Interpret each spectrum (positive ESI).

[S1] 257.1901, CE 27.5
257.190/100 "C18H25O+ precursor"
226.099/89
121.102/68 "C9H13+"
242.094/43
225.091/42
199.148/36 "C15H19+ (C3H6O lost)"
211.076/35
242.057/25
105.070/25 "C8H9+"
173.133/23 "C13H17+ (C5H8O lost)"
157.102/23 "C12H13+"
197.096/22
119.086/21 "C9H11+"
159.117/20 "C12H15+ (C6H10O lost)"
Result: The ion is C18H25O+. Confidence 0.92.

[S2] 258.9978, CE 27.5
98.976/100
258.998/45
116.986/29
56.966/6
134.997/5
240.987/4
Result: Likely inorganic or metal-containing ion. Confidence 0.80.

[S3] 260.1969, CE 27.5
84.081/100 "C5H10N+"
260.197/15 "C12H26N3O3+ precursor"
129.102/12 "C6H13N2O+"
86.097/9 "C5H12N+"
147.113/8 "C6H15N2O2+"
243.171/7 "C12H23N2O3+ (NH3 lost)"
147.076/5 "C5H11N2O3+"
130.086/4 "C6H12NO2+"
Result: [M+H]+ of C12H25N3O3; a weak lead is H-Lys-Leu-OH, CC(C)CC(NC(=O)C(N)CCCCN)C(=O)O or something close to it. Confidence 0.56.
Structure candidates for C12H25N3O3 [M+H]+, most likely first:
- H-Lys-Leu-OH, CC(C)CC(NC(=O)C(N)CCCCN)C(=O)O 0.56
- Lysyl-Isoleucine, CCC(C)C(NC(=O)C(N)CCCCN)C(=O)O 0.04
- not listed 0.40

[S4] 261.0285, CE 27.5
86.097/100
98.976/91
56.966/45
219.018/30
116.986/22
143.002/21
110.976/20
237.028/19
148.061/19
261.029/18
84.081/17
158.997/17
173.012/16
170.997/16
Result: Probably not a sample metabolite as such: calcium adduct ion, CaC8H13O7+. Confidence 0.66.

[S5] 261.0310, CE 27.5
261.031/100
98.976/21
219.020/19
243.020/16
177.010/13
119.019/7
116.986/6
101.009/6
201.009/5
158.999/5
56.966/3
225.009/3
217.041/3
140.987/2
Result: Losses from the precursor: H2O to 243.020, C2H2O to 219.020, CO2 to 217.041, C2H4O2 to 201.009.

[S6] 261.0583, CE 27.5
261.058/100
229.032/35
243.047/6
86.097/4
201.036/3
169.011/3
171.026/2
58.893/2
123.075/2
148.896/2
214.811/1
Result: Losses from the precursor: H2O to 243.047, CH4O to 229.032.

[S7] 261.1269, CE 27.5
158.100/100 "C8H16NS+"
261.128/69 "C11H21N2O3S+ precursor"
158.118/59 "C8H16NO2+"
100.113/49 "C6H14N+"
244.100/46 "C11H18NO3S+ (NH3 lost)"
81.071/33 "C6H9+"
116.017/29 "C4H6NOS+"
55.055/26 "C4H7+"
141.073/20 "C8H13S+"
116.053/20 "C5H10NS+"
83.086/19 "C6H11+"
162.022/19 "C5H8NO3S+ (C6H13N lost)"
112.040/17 "C5H6NO2+"
112.113/17 "C7H14N+"
Result: [M+H]+ of C11H20N2O3S; a weak lead is 2-[(2-pentyl-1,3-thiazolidine-4-carbonyl)amino]acetic acid, CCCCCC1NC(C(=O)NCC(=O)O)CS1 or something close to it. Confidence 0.65.
Structure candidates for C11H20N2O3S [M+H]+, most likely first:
- 2-[(2-pentyl-1,3-thiazolidine-4-carbonyl)amino]acetic acid, CCCCCC1NC(C(=O)NCC(=O)O)CS1 0.65
- not listed 0.35

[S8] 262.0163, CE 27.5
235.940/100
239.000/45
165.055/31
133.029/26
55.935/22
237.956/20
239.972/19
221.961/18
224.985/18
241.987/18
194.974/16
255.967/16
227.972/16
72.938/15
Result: Likely inorganic or metal-containing ion. Confidence 0.65.

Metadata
Study organism: Arundina graminifolia
Instrument: Q Exactive
Dataset: Reference metabolome of Arundina graminifolia, several tissues, redundant spectra removed
